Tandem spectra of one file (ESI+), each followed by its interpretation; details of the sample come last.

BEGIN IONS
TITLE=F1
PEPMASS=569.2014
137.060 100 C8H9O2+
162.067 53 C10H10O2+•
131.049 50 C9H7O+
147.044 48 C9H7O2+
161.059 45 C10H9O2+
177.054 39 C10H9O3+
149.060 34 C9H9O2+
189.056 30 C11H9O3+
103.055 29 C8H7+
153.055 28 C8H9O3+
151.039 27 C8H7O3+
163.076 27 C10H11O2+
203.071 22 C12H11O3+
130.042 20 C9H6O+•
END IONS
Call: Likely formula C30H32O11 ([M+H]+, ion C30H33O11+). Estimated probability 0.80. Energy setting: 27.5.

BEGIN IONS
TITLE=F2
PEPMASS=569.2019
137.060 100 C8H9O2+
175.075 30 C11H11O2+
147.044 30 C9H7O2+
153.055 30 C8H9O3+
177.055 22 C10H9O3+
285.077 16 C16H13O5+
149.059 15
203.070 15 C12H11O3+
103.055 13 C8H7+
290.720 12
532.696 11
167.070 11 C9H11O3+
550.900 11
179.071 10 C10H11O3+
END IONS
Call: Tentative composition C30H33O11+. Estimated probability 0.75. Energy setting: 27.5.

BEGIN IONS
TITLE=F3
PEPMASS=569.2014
137.060 100 C8H9O2+
162.067 53 C10H10O2+•
131.049 50 C9H7O+
147.044 48 C9H7O2+
161.059 45 C10H9O2+
177.054 39 C10H9O3+
149.060 34 C9H9O2+
189.056 30 C11H9O3+
103.055 29 C8H7+
153.055 28 C8H9O3+
151.039 27 C8H7O3+
163.076 27 C10H11O2+
203.071 22 C12H11O3+
130.042 20 C9H6O+•
END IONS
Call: Likely formula C30H32O11 ([M+H]+, ion C30H33O11+). Estimated probability 0.80. Energy setting: 27.5.

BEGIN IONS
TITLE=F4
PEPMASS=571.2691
161.060 100 C10H9O2+
105.070 90 C8H9+
133.065 76 C9H9O+
187.075 59 C12H11O2+
205.086 48 C12H13O3+
159.081 22 C11H11O+
137.060 16 C8H9O2+
115.055 15 C9H7+
146.073 12 C10H10O+•
367.190 11 C23H27O4+
379.190 11 C24H27O4+
143.060 9
243.139 9 C16H19O2+
79.055 8 C6H7+
END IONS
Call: Tentative composition C35H39O7+. Estimated probability 0.51. Energy setting: 27.5.

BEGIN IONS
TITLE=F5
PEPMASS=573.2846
137.060 100 C8H9O2+
381.205 86 C24H29O4+
131.049 67 C9H7O+
57.071 58 C4H9+
163.075 40 C10H11O2+
103.055 26 C8H7+
85.065 20 C5H9O+
81.070 17 C6H9+
297.149 16 C19H21O3+
161.059 16 C10H9O2+
91.055 14 C7H7+
151.075 13 C9H11O2+
109.065 12 C7H9O+
119.049 10 C8H7O+
END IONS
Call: Tentative composition C35H41O7+. Estimated probability 0.51. Energy setting: 27.5.

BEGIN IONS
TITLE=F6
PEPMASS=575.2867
408.191 100 C23H26N3O4+
575.286 70 C32H39N4O6+ precursor
271.107 61 C15H15N2O3+
438.202 52 C24H28N3O5+
364.129 27 C20H18N3O4+
545.277 11 C31H37N4O5+ loss of CH2O
391.161 11 C18H23N4O6+
379.152 9
380.196 6 C22H26N3O3+
212.093 6
164.108 5 C10H14NO+
320.142 5
315.133 5
378.144 4
END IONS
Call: Likely formula C32H38N4O6 ([M+H]+, ion C32H39N4O6+). Estimated probability 0.71. Energy setting: 27.5.

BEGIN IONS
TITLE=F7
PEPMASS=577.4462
81.070 100 C6H9+
95.086 97 C7H11+
67.055 80 C5H7+
109.102 47 C8H13+
93.071 44 C7H9+
79.055 36 C6H7+
69.071 34 C5H9+
55.055 32 C4H7+
577.443 31 C33H62NaO6+ precursor
121.101 31 C9H13+
135.117 28 C10H15+
91.055 24 C7H7+
133.101 23 C10H13+
107.086 22 C8H11+
END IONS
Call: Tentative composition C33H62NaO6+. The call may need more than this one scan. Estimated probability 0.58. Energy setting: 27.5.

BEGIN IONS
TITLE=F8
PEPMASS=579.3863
86.097 100 C5H12N+
72.081 23 C4H10N+
353.218 20 C17H29N4O4+
282.181 12 C14H24N3O3+
466.302 8 C23H40N5O5+
141.102 7 C7H13N2O+
157.133 6 C8H17N2O+
185.128 5 C9H17N2O2+
298.211 3
69.071 2
367.235 2
183.113 2
END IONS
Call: Tentative composition C29H51N6O6+. Estimated probability 0.79. Energy setting: 27.5.

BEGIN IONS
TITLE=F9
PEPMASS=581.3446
317.208 100 C18H30NaO3+
287.125 40 C15H20NaO4+
581.346 11 C33H50NaO7+ precursor
304.254 4
246.816 4
67.920 3
END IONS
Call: Likely formula C33H50O7 ([M+Na]+, ion C33H50NaO7+). Estimated probability 0.73. Energy setting: 27.5.

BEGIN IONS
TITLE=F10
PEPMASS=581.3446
317.208 100 C18H30NaO3+
287.125 40 C15H20NaO4+
581.346 11 C33H50NaO7+ precursor
304.254 4
246.816 4
67.920 3
END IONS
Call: Likely formula C33H50O7 ([M+Na]+, ion C33H50NaO7+). Estimated probability 0.73. Energy setting: 27.5.

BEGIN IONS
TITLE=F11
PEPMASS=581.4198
69.071 100 C5H9+
81.070 52 C6H9+
67.055 50 C5H7+
93.070 42 C7H9+
91.055 33 C7H7+
79.055 29 C6H7+
121.102 24 C9H13+
335.259 24 C21H35O3+
109.065 23 C7H9O+
131.086 22 C10H11+
95.086 20 C7H11+
107.050 18 C7H7O+
107.086 16 C8H11+
105.070 15 C8H9+
END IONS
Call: Tentative composition C37H57O5+. Estimated probability 0.76. Energy setting: 27.5.

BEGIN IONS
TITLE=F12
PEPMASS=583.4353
583.434 100 C37H59O5+ precursor
67.055 94 C5H7+
81.070 74 C6H9+
95.086 69 C7H11+
119.086 65 C9H11+
93.070 64 C7H9+
133.101 60 C10H13+
105.070 56 C8H9+
91.055 55 C7H7+
79.055 45 C6H7+
145.101 43 C11H13+
55.055 39 C4H7+
131.086 36 C10H11+
147.117 36 C11H15+
END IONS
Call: Tentative composition C37H59O5+. Energy setting: 27.5.

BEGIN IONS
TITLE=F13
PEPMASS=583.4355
67.055 100 C5H7+
81.070 93 C6H9+
583.435 86 C37H59O5+ precursor
93.070 77 C7H9+
105.070 70 C8H9+
95.086 69 C7H11+
91.055 67 C7H7+
133.101 54 C10H13+
79.055 54 C6H7+
119.086 53 C9H11+
131.086 47 C10H11+
145.101 40 C11H13+
147.117 39 C11H15+
107.086 36 C8H11+
END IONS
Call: Tentative composition C37H59O5+. Energy setting: 27.5.

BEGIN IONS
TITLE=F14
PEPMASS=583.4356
67.055 100 C5H7+
93.070 94 C7H9+
81.071 89 C6H9+
91.055 87 C7H7+
583.435 80 C37H59O5+ precursor
95.086 72 C7H11+
79.055 66 C6H7+
105.070 64 C8H9+
133.101 47 C10H13+
119.086 45 C9H11+
107.086 41 C8H11+
121.102 40 C9H13+
147.117 35 C11H15+
131.086 34 C10H11+
END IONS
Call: Tentative composition C37H59O5+. Energy setting: 27.5.

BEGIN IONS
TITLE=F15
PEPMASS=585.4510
81.070 100 C6H9+
95.086 88 C7H11+
67.055 83 C5H7+
105.070 81 C8H9+
585.454 76 C37H61O5+ precursor
93.070 72 C7H9+
89.060 59
121.102 59 C9H13+
91.055 58 C7H7+
119.086 52 C9H11+
131.086 47 C10H11+
143.085 43 C11H11+
79.055 42 C6H7+
157.101 39 C12H13+
END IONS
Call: Tentative composition C37H61O5+. Energy setting: 27.5.

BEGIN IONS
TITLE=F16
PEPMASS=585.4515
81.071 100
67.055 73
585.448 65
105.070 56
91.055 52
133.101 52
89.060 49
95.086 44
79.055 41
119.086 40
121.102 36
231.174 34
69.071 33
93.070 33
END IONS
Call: Small ions: 133.101 C10H13+, 121.102 C9H13+, 119.086 C9H11+, 105.070 C8H9+, 95.086 C7H11+, 93.070 C7H9+, 91.055 C7H7+, 89.060 C4H9O2+, 81.071 C6H9+, 79.055 C6H7+. Energy setting: 27.5.

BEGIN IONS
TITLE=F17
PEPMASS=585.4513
81.070 100 C6H9+
585.452 98 C37H61O5+ precursor
67.055 98 C5H7+
95.086 84 C7H11+
93.070 81 C7H9+
107.086 53 C8H11+
105.070 45 C8H9+
91.055 45 C7H7+
79.055 44 C6H7+
121.102 44 C9H13+
109.101 39 C8H13+
119.086 39 C9H11+
145.101 38 C11H13+
133.101 37 C10H13+
END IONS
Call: Tentative composition C37H61O5+. Energy setting: 27.5.

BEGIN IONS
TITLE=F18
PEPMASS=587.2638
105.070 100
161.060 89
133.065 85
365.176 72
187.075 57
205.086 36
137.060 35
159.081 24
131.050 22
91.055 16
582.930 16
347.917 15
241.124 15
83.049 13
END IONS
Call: Ranked ion formulas (unconfirmed): C35H39O8+ 0.81. The first would be C35H38O8 as [M+H]+. If C35H39O8+: fragment formulas: 365.176 C23H25O4+, 205.086 C12H13O3+, 187.075 C12H11O2+, 161.060 C10H9O2+, 159.081 C11H11O+, 137.060 C8H9O2+, 133.065 C9H9O+, 131.050 C9H7O+, 105.070 C8H9+, 91.055 C7H7+, 83.049 C5H7O+. Energy setting: 27.5.

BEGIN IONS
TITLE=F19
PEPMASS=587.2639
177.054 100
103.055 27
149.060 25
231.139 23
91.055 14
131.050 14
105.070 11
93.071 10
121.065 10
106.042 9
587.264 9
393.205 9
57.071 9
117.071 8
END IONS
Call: Small ions: 121.065 C8H9O+, 105.070 C8H9+, 103.055 C8H7+, 91.055 C7H7+. Energy setting: 27.5.

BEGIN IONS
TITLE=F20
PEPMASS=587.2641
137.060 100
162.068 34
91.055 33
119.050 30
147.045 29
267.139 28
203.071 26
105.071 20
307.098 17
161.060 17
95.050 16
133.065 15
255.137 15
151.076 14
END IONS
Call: Small ions: 151.076 C9H11O2+, 95.050 C6H7O+, 91.055 C7H7+. Energy setting: 27.5.

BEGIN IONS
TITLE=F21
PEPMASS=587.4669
67.055 100 C5H7+
81.070 88 C6H9+
95.086 81 C7H11+
587.465 67 C37H63O5+ precursor
93.070 43 C7H9+
91.055 40 C7H7+
107.086 36 C8H11+
133.102 35 C10H13+
135.117 33 C10H15+
105.070 32 C8H9+
147.116 31 C11H15+
109.102 30 C8H13+
119.086 30 C9H11+
411.974 29
END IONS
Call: Tentative composition C37H63O5+. Estimated probability 0.53. Energy setting: 27.5.

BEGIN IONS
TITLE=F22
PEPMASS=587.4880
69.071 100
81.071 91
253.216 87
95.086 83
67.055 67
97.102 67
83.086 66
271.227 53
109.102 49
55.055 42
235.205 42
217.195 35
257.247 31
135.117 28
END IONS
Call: Small ions: 135.117 C10H15+, 109.102 C8H13+, 97.102 C7H13+, 95.086 C7H11+, 83.086 C6H11+, 81.071 C6H9+. Energy setting: 27.5.

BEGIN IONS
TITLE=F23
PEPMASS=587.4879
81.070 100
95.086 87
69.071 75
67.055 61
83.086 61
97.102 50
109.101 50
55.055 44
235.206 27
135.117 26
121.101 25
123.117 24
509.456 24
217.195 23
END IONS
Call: Small ions: 135.117 C10H15+, 123.117 C9H15+, 121.101 C9H13+, 109.101 C8H13+, 97.102 C7H13+, 95.086 C7H11+, 83.086 C6H11+, 81.070 C6H9+. Energy setting: 27.5.

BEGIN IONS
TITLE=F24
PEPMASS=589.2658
452.181 100 C24H26N3O6+
409.175 73 C23H25N2O5+
301.118 63 C16H17N2O4+
381.181 52 C22H25N2O4+
258.112 46 C15H16NO3+
589.265 36 C32H37N4O7+ precursor
287.103 24 C15H15N2O4+
124.076 22 C7H10NO+
391.165 20 C23H23N2O4+
138.091 19 C8H12NO+
261.087 19 C13H13N2O4+
363.170 16 C22H23N2O3+
164.107 12 C10H14NO+
181.098 11 C9H13N2O2+
END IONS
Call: Tentative composition C32H37N4O7+. Estimated probability 0.59. Energy setting: 27.5.

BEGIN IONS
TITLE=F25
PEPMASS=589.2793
379.190 100 C24H27O4+
137.060 97 C8H9O2+
131.049 37 C9H7O+
91.055 32 C7H7+
57.071 29 C4H9+
163.075 24 C10H11O2+
103.054 21 C8H7+
133.065 13 C9H9O+
161.060 13 C10H9O2+
105.071 13 C8H9+
119.050 11 C8H7O+
187.076 11 C12H11O2+
85.066 10 C5H9O+
175.112 9 C12H15O+
END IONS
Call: Likely formula C35H40O8 ([M+H]+, ion C35H41O8+). Estimated probability 0.72. Energy setting: 27.5.

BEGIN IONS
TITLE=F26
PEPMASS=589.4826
313.273 100
259.205 82 C18H27O+
67.055 69 C5H7+
91.055 65 C7H7+
81.070 65 C6H9+
93.070 65 C7H9+
95.086 63 C7H11+
105.070 63 C8H9+
57.071 61 C4H9+
71.086 51 C5H11+
333.241 50
119.086 49 C9H11+
133.101 44 C10H13+
147.117 39 C11H15+
END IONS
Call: Ion formula C37H65O5+; adduct and structure open. Likely class: Glycerolipids. Estimated probability 0.99. Energy setting: 27.5.

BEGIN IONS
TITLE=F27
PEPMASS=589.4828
259.205 100 C18H27O+
313.272 76
81.071 70 C6H9+
57.071 67 C4H9+
71.086 66 C5H11+
95.086 65 C7H11+
133.101 60 C10H13+
67.055 58 C5H7+
105.070 57 C8H9+
333.243 52 C21H33O3+
91.055 48 C7H7+
147.117 46 C11H15+
79.055 42 C6H7+
161.133 41 C12H17+
END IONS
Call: Likely formula C37H64O5 ([M+H]+, ion C37H65O5+). Likely class: Glycerolipids. Estimated probability 0.88. Energy setting: 27.5.

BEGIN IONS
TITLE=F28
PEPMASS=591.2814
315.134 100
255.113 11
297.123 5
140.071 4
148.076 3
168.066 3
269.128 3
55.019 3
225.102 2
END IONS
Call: Ranked ion formulas (unconfirmed): C32H39N4O7+ 0.10. Energy setting: 27.5.

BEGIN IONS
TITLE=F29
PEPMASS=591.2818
303.134 100 C16H19N2O4+
243.112 26 C14H15N2O2+
428.218 24 C23H30N3O5+
286.107 21 C16H16NO4+
262.109 20 C14H16NO4+
164.071 20 C9H10NO2+
261.124 19 C14H17N2O3+
202.086 18 C12H12NO2+
201.102 16 C12H13N2O+
215.118 12 C13H15N2O+
285.123 11 C16H17N2O3+
244.097 11 C14H14NO3+
216.102 11 C13H14NO2+
122.060 10 C7H8NO+
END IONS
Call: Tentative composition C32H39N4O7+. Estimated probability 0.63. Energy setting: 27.5.

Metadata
Organism listed for the study: Ginkgo biloba
Mass spectrometer: Q Exactive
Data set: Reference metabolome of Ginkgo biloba, several tissues, redundant spectra removed
